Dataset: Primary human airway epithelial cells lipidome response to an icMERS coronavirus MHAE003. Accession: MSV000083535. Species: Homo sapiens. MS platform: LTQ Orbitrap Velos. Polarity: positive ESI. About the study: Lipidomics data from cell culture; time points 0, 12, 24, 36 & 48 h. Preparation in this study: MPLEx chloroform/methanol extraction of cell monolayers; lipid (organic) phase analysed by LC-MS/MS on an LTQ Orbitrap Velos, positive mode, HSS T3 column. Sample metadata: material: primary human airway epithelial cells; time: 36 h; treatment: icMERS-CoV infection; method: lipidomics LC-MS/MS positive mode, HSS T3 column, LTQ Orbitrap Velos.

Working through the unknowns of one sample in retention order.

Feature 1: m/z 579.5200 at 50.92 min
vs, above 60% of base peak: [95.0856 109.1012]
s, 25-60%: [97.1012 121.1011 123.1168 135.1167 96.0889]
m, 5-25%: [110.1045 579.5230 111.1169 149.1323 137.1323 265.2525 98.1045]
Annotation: Small ions: 149.1323 C11H17+, 137.1323 C10H17+, 135.1167 C10H15+, 123.1168 C9H15+, 121.1011 C9H13+, 111.1169 C8H15+, 109.1012 C8H13+, 97.1012 C7H13+, 95.0856 C7H11+.

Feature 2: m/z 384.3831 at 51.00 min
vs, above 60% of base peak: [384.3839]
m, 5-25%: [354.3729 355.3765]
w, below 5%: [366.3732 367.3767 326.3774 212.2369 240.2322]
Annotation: C24H50NO2+; most likely C24H49NO2 as [M+H]+. No structure assigned. Estimated probability 0.87.
Annotated peaks: 384.3839 C24H50NO2+ (precursor); 366.3732 C24H48NO+ (H2O lost); 354.3729 C23H48NO+ (CH2O lost); 326.3774 C22H48N+ (C2H2O2 lost); 240.2322 C15H30NO+; 212.2369 C14H30N+

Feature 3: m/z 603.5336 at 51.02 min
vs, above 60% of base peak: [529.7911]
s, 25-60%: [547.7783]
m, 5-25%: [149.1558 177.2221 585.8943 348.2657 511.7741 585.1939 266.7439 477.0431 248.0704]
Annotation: Tentative composition C39H71O4+.

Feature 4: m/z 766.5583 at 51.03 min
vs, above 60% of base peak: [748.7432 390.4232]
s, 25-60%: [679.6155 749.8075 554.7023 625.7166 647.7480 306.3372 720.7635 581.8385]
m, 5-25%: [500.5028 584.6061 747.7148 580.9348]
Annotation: Tentative composition C40H81NO10P+. Some main peaks are unassigned, so the spectrum may be mixed.

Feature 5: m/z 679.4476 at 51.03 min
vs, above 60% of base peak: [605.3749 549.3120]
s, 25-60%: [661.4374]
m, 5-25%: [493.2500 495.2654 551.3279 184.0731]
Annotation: Losses from the precursor: H2O to 661.4374. Formula candidates: C42H64O5P+ (100% of fragment height).

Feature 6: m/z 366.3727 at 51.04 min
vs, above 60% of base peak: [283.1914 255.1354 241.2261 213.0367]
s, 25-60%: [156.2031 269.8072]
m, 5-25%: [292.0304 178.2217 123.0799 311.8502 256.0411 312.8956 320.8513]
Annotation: Tentative composition C24H48NO+. A better scan would help confirm this. Some main peaks are unassigned, so the spectrum may be mixed.

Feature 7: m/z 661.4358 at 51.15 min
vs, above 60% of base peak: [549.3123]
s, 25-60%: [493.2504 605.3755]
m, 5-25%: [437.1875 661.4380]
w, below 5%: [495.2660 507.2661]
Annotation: Losses from the precursor: C4H8 to 605.3755. Formula candidates: C42H62O4P+ (100% of fragment height).

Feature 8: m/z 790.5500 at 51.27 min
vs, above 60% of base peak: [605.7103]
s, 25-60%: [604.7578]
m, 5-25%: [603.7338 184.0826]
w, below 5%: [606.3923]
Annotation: Tentative composition C42H79NO10P+. What was isolated is the M+2 isotope of that ion.

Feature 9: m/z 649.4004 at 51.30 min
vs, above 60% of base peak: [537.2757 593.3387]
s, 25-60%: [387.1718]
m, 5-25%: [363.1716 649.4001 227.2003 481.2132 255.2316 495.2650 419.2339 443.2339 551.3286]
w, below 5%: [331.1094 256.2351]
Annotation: Losses from the precursor: C4H8 to 593.3387. Formula candidates: C40H58O5P+ (93% of fragment height).

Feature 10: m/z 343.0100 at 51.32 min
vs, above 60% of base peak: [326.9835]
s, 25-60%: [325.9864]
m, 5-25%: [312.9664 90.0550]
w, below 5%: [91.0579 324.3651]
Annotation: Reads as inorganic or metal-containing ion. Estimated probability 0.80.

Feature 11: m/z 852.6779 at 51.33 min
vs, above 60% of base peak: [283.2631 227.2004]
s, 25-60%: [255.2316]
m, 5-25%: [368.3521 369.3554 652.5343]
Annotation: Likely CCCCCCCCCCCCCCCC(=O)OCCOCCOCCOCCOCCOCCOCCOCCOCCOC(=O)CCCCCCCCCCC or a close isomer (C46H90O12, [M+NH4]+). Estimated probability 0.77.
Annotated peaks: 652.5343 C35H74NO9+; 368.3521 C23H46NO2+; 283.2631 C18H35O2+; 255.2316 C16H31O2+; 227.2004 C14H27O2+
Structure candidates for C46H90O12 [M+NH4]+, most likely first: CCCCCCCCCCCCCCCC(=O)OCCOCCOCCOCCOCCOCCOCCOCCOCCOC(=O)CCCCCCCCCCC (0.77); none of these (0.23)

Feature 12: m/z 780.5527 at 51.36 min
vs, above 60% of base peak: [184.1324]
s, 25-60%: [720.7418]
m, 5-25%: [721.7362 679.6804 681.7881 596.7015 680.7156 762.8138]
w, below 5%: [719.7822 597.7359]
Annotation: Probably PC 36:5, C44H79NO8P, as [M]+. Some main peaks are unassigned, so the spectrum may be mixed.

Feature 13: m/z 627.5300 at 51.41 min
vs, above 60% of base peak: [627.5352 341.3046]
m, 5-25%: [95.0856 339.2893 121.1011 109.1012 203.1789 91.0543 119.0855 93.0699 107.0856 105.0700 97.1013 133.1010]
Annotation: Tentative composition C41H71O4+. A better scan would help confirm this. Estimated probability 0.71.
Annotated peaks: 627.5352 C41H71O4+ (precursor); 341.3046 C21H41O3+; 339.2893 C21H39O3+; 203.1789 C15H23+; 133.1010 C10H13+; 121.1011 C9H13+; 119.0855 C9H11+; 109.1012 C8H13+; 107.0856 C8H11+; 105.0700 C8H9+; 97.1013 C7H13+; 95.0856 C7H11+; 93.0699 C7H9+; 91.0543 C7H7+

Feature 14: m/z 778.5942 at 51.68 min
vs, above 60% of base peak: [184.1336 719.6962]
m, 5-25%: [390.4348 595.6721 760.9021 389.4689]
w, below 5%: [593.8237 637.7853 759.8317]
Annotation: Tentative composition C42H85NO9P+. A better scan would help confirm this. Some main peaks are unassigned, so the spectrum may be mixed.

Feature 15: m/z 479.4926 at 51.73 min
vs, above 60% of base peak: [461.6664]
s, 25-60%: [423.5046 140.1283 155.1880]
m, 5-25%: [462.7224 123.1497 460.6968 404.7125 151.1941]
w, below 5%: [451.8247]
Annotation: The ion is C31H63N2O+. A better scan would help confirm this. Some main peaks are unassigned, so the spectrum may be mixed.

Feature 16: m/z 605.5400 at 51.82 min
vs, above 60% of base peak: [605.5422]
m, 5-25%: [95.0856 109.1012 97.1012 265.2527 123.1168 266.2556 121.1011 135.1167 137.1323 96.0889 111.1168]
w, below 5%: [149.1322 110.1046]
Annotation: Small ions: 149.1322 C11H17+, 137.1323 C10H17+, 135.1167 C10H15+, 123.1168 C9H15+, 121.1011 C9H13+, 111.1168 C8H15+, 109.1012 C8H13+, 97.1012 C7H13+, 95.0856 C7H11+. Formula candidates: C39H74O2P+ (68% of fragment height); C41H69N2O+ (68% of fragment height). Top candidate: [M+H]+ of C39H73O2P.

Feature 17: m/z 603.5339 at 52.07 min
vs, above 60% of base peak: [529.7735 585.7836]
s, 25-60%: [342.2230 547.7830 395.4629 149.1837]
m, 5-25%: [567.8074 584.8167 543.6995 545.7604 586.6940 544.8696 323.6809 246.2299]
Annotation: The ion is C39H71O4+. A better scan would help confirm this.

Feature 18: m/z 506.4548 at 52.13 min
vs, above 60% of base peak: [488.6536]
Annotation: The ion is C32H60NO3+. A better scan would help confirm this. Some main peaks are unassigned, so the spectrum may be mixed.

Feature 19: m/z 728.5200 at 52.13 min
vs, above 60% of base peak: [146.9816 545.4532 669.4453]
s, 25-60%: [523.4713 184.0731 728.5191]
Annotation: C38H76NNaO8P+; most likely C38H76NO8P as [M+Na]+. No structure assigned. Class: Glycerophospholipids. Estimated probability 0.89.
Annotated peaks: 728.5191 C38H76NNaO8P+ (precursor); 669.4453 C35H67NaO8P+ (C3H9N lost); 146.9816 C2H5NaO4P+

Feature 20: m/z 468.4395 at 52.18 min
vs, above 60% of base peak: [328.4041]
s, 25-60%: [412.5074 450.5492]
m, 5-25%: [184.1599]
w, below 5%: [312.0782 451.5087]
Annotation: The ion is C29H58NO3+. A better scan would help confirm this.

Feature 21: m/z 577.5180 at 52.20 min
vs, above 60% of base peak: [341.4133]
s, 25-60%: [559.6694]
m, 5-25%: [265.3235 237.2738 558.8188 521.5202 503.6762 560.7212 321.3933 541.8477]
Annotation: The ion is C37H69O4+. A better scan would help confirm this.

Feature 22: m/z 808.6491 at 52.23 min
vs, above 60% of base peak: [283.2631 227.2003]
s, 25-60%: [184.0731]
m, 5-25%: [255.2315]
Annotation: Likely CCCCCCCCCCCCCCCC(=O)OCCOCCOCCOCCOCCOCCOCCOCCOC(=O)CCCCCCCCCCC or a close isomer (C44H86O11, [M+NH4]+). Class: Glycerolipids. Estimated probability 0.79.
Annotated peaks: 283.2631 C18H35O2+; 255.2315 C16H31O2+; 227.2003 C14H27O2+; 184.0731 C9H12O4+•
Structure candidates for C44H86O11 [M+NH4]+, most likely first: CCCCCCCCCCCCCCCC(=O)OCCOCCOCCOCCOCCOCCOCCOCCOC(=O)CCCCCCCCCCC (0.79); none of these (0.21)

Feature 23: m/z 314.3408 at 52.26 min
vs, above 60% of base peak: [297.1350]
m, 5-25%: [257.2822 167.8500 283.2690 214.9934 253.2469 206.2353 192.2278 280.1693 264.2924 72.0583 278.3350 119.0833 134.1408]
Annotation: Tentative composition C20H44NO+. Some main peaks are unassigned, so the spectrum may be mixed.

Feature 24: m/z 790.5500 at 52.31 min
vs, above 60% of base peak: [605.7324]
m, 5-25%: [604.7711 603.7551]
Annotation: Tentative composition C42H79NO10P+. What was isolated is the M+2 isotope of that ion.

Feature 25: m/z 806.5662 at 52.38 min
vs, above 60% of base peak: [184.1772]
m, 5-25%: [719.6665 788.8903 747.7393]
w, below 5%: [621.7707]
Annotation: The ion is C46H81NO8P+. A better scan would help confirm this. Some main peaks are unassigned, so the spectrum may be mixed.

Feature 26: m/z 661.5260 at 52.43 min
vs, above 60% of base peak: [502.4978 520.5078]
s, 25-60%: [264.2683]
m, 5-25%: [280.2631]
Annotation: Probably PE-Cer 34:1;O2, C36H73N2O6P, as [M+H]+. Estimated probability 0.83.
Annotated peaks: 520.5078 C34H66NO2+; 502.4978 C34H64NO+; 280.2631 C18H34NO+; 264.2683 C18H34N+

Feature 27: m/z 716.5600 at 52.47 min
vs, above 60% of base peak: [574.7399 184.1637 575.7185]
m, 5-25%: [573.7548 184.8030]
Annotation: Tentative composition C40H79NO7P+. A better scan would help confirm this. Some main peaks are unassigned, so the spectrum may be mixed.

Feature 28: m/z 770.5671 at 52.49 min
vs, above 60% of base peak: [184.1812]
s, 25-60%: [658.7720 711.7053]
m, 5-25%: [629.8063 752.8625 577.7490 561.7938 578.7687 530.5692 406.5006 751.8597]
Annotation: Tentative composition C43H81NO8P+.

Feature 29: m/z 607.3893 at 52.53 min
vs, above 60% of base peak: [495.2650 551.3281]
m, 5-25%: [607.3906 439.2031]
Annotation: Tentative composition C38H56O4P+. Estimated probability 0.70.
Annotated peaks: 607.3906 C38H56O4P+ (precursor); 551.3281 C34H48O4P+ (C4H8 lost); 495.2650 C30H40O4P+; 439.2031 C26H32O4P+
Structure candidates for C38H55O4P [M+H]+, most likely first: CC(C)(C)c1ccc(OP(=O)(Oc2ccc(C(C)(C)C)cc2C(C)(C)C)Oc2ccc(C(C)(C)C)cc2C(C)(C)C)cc1 (in silico) (0.14); none of these (0.86)
